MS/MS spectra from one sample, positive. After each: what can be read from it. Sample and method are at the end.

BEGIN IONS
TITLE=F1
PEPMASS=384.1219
189.0673 100
160.0410 64 C6H10NO2S+
107.0477 24 C7H7O+
114.0355 20 C5H8NS+
323.1047 17 C15H19N2O4S+ (loss of CH3NO2)
191.0800 15 C10H11N2O2+
183.0576 14 C8H11N2OS+
163.0843 12 C9H11N2O+
217.0596 11 C11H9N2O3+
148.0745 9 C9H10NO+
END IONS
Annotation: Tentatively amoxicilloic acid, CC1(C)SC(C(NC(=O)C(N)c2ccc(O)cc2)C(=O)O)NC1C(=O)O or a related isomer (C16H21N3O6S, [M+H]+). Retention 0.4 min.
Ranked candidates for C16H21N3O6S [M+H]+: amoxicilloic acid, CC1(C)SC(C(NC(=O)C(N)c2ccc(O)cc2)C(=O)O)NC1C(=O)O 59% | none of these 41%

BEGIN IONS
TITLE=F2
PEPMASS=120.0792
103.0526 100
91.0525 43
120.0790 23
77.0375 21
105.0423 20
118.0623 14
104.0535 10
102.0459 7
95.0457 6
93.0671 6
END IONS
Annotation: Neutral losses: NH3 to 103.0526. Small ions: 77.0375 C6H5+. Retention 0.5 min.

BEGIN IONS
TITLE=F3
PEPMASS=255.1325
148.1102 100 C10H14N+
175.1199 17
84.0790 14 C5H10N+
133.0861 12
158.0952 11 C11H12N+ (loss of CH7NO4)
146.0943 10 C10H12N+
149.1150 10
163.1224 8 C10H15N2+ (loss of C2H4O4)
120.0780 7
107.0480 6 C7H7O+
END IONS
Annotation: Likely formula C12H18N2O4 ([M+H]+, ion C12H19N2O4+). Retention 0.7 min.
Ranked candidates for C12H18N2O4 [M+H]+: pyrraline, NC(CCCCn1c(C=O)ccc1CO)C(=O)O 30% | none of these 70%

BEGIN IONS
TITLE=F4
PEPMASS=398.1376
160.0418 100 C6H10NO2S+
349.0856 92
217.0582 49 C11H9N2O3+
249.0870 37 C9H17N2O4S+
114.0357 32 C5H8NS+
187.0525 32
134.0589 28 C8H8NO+
189.0659 26
301.1175 26
221.0901 25 C11H13N2O3+
END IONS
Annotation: Best ion formula, uncertain: C17H24N3O6S+. Retention 2.5 min.
Ranked candidates: COC(=O)C(NC(=O)C(N)c1ccc(O)cc1)C1NC(C(=O)O)C(C)(C)S1 as [M+H]+ 30% | COC1(NC(=O)Cc2ccccc2O)C(=O)N2C(C(=O)O)C(C)(C)SC21 as [M+NH4]+ 7% | COC1(NC(=O)Cc2cccc(O)c2)C(=O)N2C(C(=O)O)C(C)(C)SC21 as [M+NH4]+ 3% | COC1(NC(=O)COc2ccccc2)C(=O)N2C(C(=O)O)C(C)(C)SC21 as [M+NH4]+ 3% | none of these 57%

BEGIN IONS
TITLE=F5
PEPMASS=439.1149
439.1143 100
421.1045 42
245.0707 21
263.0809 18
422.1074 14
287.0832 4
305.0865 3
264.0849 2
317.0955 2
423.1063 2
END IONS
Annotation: Neutral losses: C6H8O6 to 263.0809. Formula candidates: C19H23N2O8S+ 0.16. Retention 2.6 min.

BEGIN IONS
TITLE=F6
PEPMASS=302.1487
159.0902 100 C10H11N2+
132.0788 38 C9H10N+
170.0593 21 C11H8NO+
130.0629 13 C9H8N+
142.0634 12 C10H8N+
144.0793 9 C10H10N+
160.0937 9
116.0671 6
160.0727 5
115.0556 5
END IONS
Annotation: [M+H]+ of C16H19N3O3; probably trp-pro, NC(Cc1c[nH]c2ccccc12)C(=O)N1CCCC1C(=O)O or a near isomer. Likely class: Carboxylic acids and derivatives. Retention 2.8 min.
Ranked candidates for C16H19N3O3 [M+H]+: trp-pro, NC(Cc1c[nH]c2ccccc12)C(=O)N1CCCC1C(=O)O 85% | none of these 15%

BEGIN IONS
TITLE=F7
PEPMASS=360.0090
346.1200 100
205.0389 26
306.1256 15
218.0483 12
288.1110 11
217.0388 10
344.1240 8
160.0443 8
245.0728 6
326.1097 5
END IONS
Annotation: Best ion formula, uncertain: C13H11N3NaO4S2+. Much of the strong signal is not assigned to this ion. Retention 2.8 min.

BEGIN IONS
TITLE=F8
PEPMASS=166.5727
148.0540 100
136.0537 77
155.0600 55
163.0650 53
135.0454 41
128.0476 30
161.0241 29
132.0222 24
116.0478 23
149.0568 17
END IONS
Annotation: Not annotated. Retention 2.9 min.

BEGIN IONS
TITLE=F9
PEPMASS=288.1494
288.1494 100 C16H19FN3O+ (precursor)
245.1068 98 C14H14FN2O+ (loss of C2H5N)
231.0903 25 C13H12FN2O+ (loss of C3H7N)
204.0668 20 C11H9FN2O+•
205.0766 20 C11H10FN2O+ (loss of C5H9N)
203.0595 19 C11H8FN2O+ (loss of C5H11N)
246.1126 15
268.1426 13 C16H18N3O+ (loss of HF)
191.0585 9 C10H8FN2O+ (loss of C6H11N)
286.1380 8
END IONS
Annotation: Likely 1-cyclopropyl-6-fluoro-7-piperazin-1-ylquinolin-4-one, O=c1ccn(C2CC2)c2cc(N3CCNCC3)c(F)cc12 (C16H18FN3O, [M+H]+). Likely class: Quinolines and derivatives. Retention 2.9 min.
Ranked candidates for C16H18FN3O [M+H]+: 1-cyclopropyl-6-fluoro-7-piperazin-1-ylquinolin-4-one, O=c1ccn(C2CC2)c2cc(N3CCNCC3)c(F)cc12 76% | none of these 24%

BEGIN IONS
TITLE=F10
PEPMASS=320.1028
217.0386 100
320.1032 86 C15H15FN3O4+ (precursor)
302.0924 84 C15H13FN3O3+ (loss of H2O)
257.0712 50 C14H10FN2O2+ (loss of CH5NO2)
159.0891 23 C10H11N2+
275.0822 16 C14H12FN2O3+ (loss of CH3NO)
132.0787 14 C9H10N+
303.0938 10
218.0438 9
144.0787 9 C10H10N+
END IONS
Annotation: Likely formula C15H14FN3O4 ([M+H]+, ion C15H15FN3O4+). Likely class: Quinolines and derivatives. This scan alone may not settle the call. Retention 3.1 min.
Ranked candidates for C15H14FN3O4 [M+H]+: NC(=O)CNc1cc2c(cc1F)c(=O)c(C(=O)O)cn2C1CC1 45% | none of these 55%

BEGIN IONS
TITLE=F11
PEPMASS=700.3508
229.1529 100 C11H21N2O3+
472.2048 21
201.1217 19 C9H17N2O3+
230.1562 17
229.1155 16 C10H17N2O4+
343.1617 15
244.0906 15
473.2148 11
359.1220 10
286.1381 8
END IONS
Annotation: Best ion formula, uncertain: C30H50N7O12+. Retention 3.1 min.

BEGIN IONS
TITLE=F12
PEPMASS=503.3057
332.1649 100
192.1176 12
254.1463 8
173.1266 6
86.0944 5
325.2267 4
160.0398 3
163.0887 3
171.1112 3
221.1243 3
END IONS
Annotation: Composition C22H47O12+; not identified further. This scan alone may not settle the call. Retention 3.2 min.

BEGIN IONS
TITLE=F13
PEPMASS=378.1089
316.1082 100 C16H15FN3O3+ (loss of CH2O3)
334.1187 96 C16H17FN3O4+ (loss of CO2)
217.0394 53
230.0475 23 C12H7FN2O2+•
335.1212 18
245.0691 12
317.1119 12
218.0422 6
229.0401 5 C12H6FN2O2+
271.0867 4
END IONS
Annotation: Likely formula C17H16FN3O6 ([M+H]+, ion C17H17FN3O6+). Likely class: Carboxylic acids and derivatives. This scan alone may not settle the call. Retention 3.3 min.

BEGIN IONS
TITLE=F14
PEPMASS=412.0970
332.1400 100 C17H19FN3O3+ from *N1CCN(c2cc3c(cc2F)c(=O)c(C(=O)O)cn3C2CC2)CC1
314.1288 54 C17H17FN3O2+ (loss of H2O4S)
333.1428 18
315.1312 10
231.0559 10
334.1442 2
END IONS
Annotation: Likely sulfociprofloxacin, O=C(O)c1cn(C2CC2)c2cc(N3CCN(S(=O)(=O)O)CC3)c(F)cc2c1=O (C17H18FN3O6S, [M+H]+). Likely class: Quinolines and derivatives. Retention 3.4 min.
Ranked candidates for C17H18FN3O6S [M+H]+: sulfociprofloxacin, O=C(O)c1cn(C2CC2)c2cc(N3CCN(S(=O)(=O)O)CC3)c(F)cc2c1=O 77% | none of these 23%

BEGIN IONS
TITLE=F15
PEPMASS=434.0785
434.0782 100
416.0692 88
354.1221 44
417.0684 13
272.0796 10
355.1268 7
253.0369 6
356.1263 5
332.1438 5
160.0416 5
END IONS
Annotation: Composition C17H18FN3NaO6S+; not identified further. Another ion of the same compound would help confirm this. Retention 3.4 min.

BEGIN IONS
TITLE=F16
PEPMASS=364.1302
364.1299 100 C17H19FN3O5+ (precursor)
346.1194 89 C17H17FN3O4+ (loss of H2O)
217.0400 20 C11H6FN2O2+
230.0455 16
347.1217 13
102.0532 8 C4H8NO2+
218.0437 4
245.0688 4
231.0523 4
229.0388 3
END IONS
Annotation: Best ion formula, uncertain: C17H19FN3O5+. Retention 3.4 min.

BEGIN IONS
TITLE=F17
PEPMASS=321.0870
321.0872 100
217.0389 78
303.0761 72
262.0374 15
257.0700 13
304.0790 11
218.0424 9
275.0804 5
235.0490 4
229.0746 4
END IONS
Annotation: Reads as metal adduct ion. Retention 3.5 min.

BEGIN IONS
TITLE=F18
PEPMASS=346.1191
346.1196 100 C17H17FN3O4+ (precursor)
328.1081 83 C17H15FN3O3+ (loss of H2O)
217.0393 41
287.0689 36 C16H12FO4+ (loss of CH5N3)
286.0618 13
329.1131 12
231.0550 6
258.0657 5
218.0435 5
235.0503 5 C11H8FN2O3+
END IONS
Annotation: Likely 3-oxociprofloxacin, O=C1CN(c2cc3c(cc2F)c(=O)c(C(=O)O)cn3C2CC2)CCN1 (C17H16FN3O4, [M+H]+). Likely class: Quinolines and derivatives. Retention 3.6 min.
Ranked candidates for C17H16FN3O4 [M+H]+: 3-oxociprofloxacin, O=C1CN(c2cc3c(cc2F)c(=O)c(C(=O)O)cn3C2CC2)CCN1 72% | none of these 28%

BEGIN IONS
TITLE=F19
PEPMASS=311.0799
156.0752 100 C6H10N3O2+ from *Nc1cc(OC)nc(OC)n1
108.0429 37 C6H6NO+
156.0094 37 C6H6NO2S+ from *S(=O)(=O)c1ccc(N)cc1
311.0797 17 C12H15N4O4S+ (precursor)
154.0594 13 C6H8N3O2+ from *Nc1cc(OC)nc(OC)n1
245.1017 12 C12H13N4O2+ (loss of H2O2S)
92.0481 9 C6H6N+ from *c1ccc(N)cc1
218.0215 8 C6H8N3O4S+ from *S(=O)(=O)Nc1cc(OC)nc(OC)n1
173.0566 8
155.0662 7
END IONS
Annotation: Likely Sulfadimethoxine, COc1cc(NS(=O)(=O)c2ccc(N)cc2)nc(OC)n1 (C12H14N4O4S, [M+H]+). Likely class: Benzene and substituted derivatives. Retention 3.8 min.
Ranked candidates for C12H14N4O4S [M+H]+: Sulfadimethoxine, COc1cc(NS(=O)(=O)c2ccc(N)cc2)nc(OC)n1 79% | sulphamoprine, COc1cc(OC)nc(NS(=O)(=O)c2ccc(N)cc2)n1 9% | Sulfadoxine, COc1ncnc(NS(=O)(=O)c2ccc(N)cc2)c1OC 5% | none of these 7%

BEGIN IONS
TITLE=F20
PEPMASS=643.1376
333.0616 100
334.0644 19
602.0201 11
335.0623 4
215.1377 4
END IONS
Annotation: Best ion formula, uncertain: C24H28N8NaO8S2+. Retention 3.9 min.

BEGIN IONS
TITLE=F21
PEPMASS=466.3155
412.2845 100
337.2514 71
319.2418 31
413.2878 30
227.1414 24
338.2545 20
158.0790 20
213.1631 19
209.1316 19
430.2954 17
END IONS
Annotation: Likely glycocholic acid, CC(CCC(=O)NCC(=O)O)C1CCC2C3C(O)CC4CC(O)CCC4(C)C3CC(O)C12C (C26H43NO6, [M+H]+). Retention 4.7 min.

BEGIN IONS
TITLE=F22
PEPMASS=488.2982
488.2976 100 C26H43NNaO6+ (precursor)
413.2699 9
470.2873 6 C26H41NNaO5+ (loss of H2O)
412.2837 4 C26H38NO3+ (loss of H5NaO3)
337.2535 3 C17H37O6+
414.2743 3
486.2496 3
471.2941 2 C26H42NNaO5+•
227.1400 2
338.2563 2
END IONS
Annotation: [M+Na]+ of C26H43NO6; best candidate, uncertain: glycocholic acid, CC(CCC(=O)NCC(=O)O)C1CCC2C3C(O)CC4CC(O)CCC4(C)C3CC(O)C12C. Likely class: Steroids and steroid derivatives. Retention 4.8 min.
Ranked candidates for C26H43NO6 [M+Na]+: glycocholic acid, CC(CCC(=O)NCC(=O)O)C1CCC2C3C(O)CC4CC(O)CCC4(C)C3CC(O)C12C 62% | CC(CCC(=O)NCC(=O)O)C1CCC2C3(O)CCC4CC(O)CCC4(C)C3CC(O)C12C 4% | none of these 34%

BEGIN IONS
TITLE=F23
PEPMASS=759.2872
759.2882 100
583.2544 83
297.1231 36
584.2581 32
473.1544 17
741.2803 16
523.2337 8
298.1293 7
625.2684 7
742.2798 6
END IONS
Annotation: Neutral losses: C6H8O6 to 583.2544. Formula candidates: C42H44N2NaO10+ 0.60; C44H43N2O10+ 0.21; C39H43N4O12+ 0.12. The first would be C42H44N2O10 as [M+Na]+. Retention 4.8 min.

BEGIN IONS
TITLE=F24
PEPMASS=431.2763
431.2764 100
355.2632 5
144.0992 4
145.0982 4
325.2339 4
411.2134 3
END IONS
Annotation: Best ion formula, uncertain: C24H40NaO5+. Retention 5.2 min.

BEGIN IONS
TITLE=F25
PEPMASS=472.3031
472.3022 100 C26H43NNaO5+ (precursor)
470.2563 11
414.2990 9 C26H40NO3+ (loss of H3NaO2)
454.2941 5
452.2467 5
339.2671 4 C24H35O+
415.3011 3
201.1627 3 C15H21+
444.2774 3 C25H41NaO5+•
426.2668 2
END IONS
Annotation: Composition C26H43NNaO5+; not identified further. Likely class: Steroids and steroid derivatives. Retention 5.3 min.

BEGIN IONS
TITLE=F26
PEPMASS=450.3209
414.3000 100
339.2672 62 C24H35O+
321.2566 33 C24H33+
201.1624 31 C15H21+
415.3031 29
215.1779 23 C16H23+
158.0791 20 C7H12NO3+
175.1469 17 C13H19+
340.2705 16
161.1311 16 C12H17+
END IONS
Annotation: Composition C26H44NO5+; not identified further. Likely class: Steroids and steroid derivatives. Retention 5.3 min.

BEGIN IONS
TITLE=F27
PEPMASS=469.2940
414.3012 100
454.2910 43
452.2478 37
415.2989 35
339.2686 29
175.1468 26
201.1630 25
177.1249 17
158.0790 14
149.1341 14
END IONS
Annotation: Best ion formula, uncertain: C29H41O5+. This scan alone may not settle the call. Much of the strong signal is not assigned to this ion. Retention 5.3 min.

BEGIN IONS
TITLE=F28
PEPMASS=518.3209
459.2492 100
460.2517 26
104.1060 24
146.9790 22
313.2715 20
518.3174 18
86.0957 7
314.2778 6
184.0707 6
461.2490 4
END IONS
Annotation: Composition C24H50NNaO7P+; not identified further. Retention 6.5 min.

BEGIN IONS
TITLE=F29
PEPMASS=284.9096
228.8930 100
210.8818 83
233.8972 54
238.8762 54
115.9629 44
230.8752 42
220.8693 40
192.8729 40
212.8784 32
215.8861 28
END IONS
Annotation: Reads as inorganic or metal-containing ion. Retention 11.0 min.

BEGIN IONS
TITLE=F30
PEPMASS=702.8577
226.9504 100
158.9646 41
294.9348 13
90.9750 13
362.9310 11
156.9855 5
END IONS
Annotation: Probably not a sample metabolite as such: salt cluster ion, C7H14O21P2Na9+. This scan alone may not settle the call. Retention 11.8 min.

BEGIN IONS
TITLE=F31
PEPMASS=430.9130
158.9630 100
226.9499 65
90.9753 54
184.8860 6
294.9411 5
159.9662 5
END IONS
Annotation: Reads as inorganic or metal-containing ion. Retention 12.2 min.

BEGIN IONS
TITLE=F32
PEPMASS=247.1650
124.0848 100 C6H10N3+
148.0845 32 C8H10N3+ (loss of C4H9N3)
165.1111 17 C8H13N4+ (loss of C4H6N2)
107.0579 7
189.1115 6 C10H13N4+ (loss of C2H6N2)
125.0872 4
83.0590 3
END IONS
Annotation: Best ion formula, uncertain: C12H19N6+. Retention 12.2 min.

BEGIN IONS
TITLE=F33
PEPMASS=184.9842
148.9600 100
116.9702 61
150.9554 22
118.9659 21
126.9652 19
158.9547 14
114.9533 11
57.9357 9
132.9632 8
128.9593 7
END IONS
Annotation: Reads as inorganic or metal-containing ion. Retention 12.2 min.

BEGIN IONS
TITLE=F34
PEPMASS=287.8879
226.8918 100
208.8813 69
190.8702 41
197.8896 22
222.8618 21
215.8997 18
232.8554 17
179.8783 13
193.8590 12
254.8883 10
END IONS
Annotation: Reads as inorganic or metal-containing ion. Retention 12.3 min.

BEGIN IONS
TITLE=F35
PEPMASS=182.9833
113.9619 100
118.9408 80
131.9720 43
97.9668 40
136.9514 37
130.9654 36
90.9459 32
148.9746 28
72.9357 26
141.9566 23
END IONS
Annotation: Reads as inorganic or metal-containing ion. Retention 12.4 min.

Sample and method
Organism or sample type: Homo sapiens
Acquired on: impact
Clinical group: Crohn's disease
Material: feces
Treatment: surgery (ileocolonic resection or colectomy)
Project: SEED Grants - IBD Fecal
Keywords: GNPS, IBD, Fecal, Metabolomics
MassIVE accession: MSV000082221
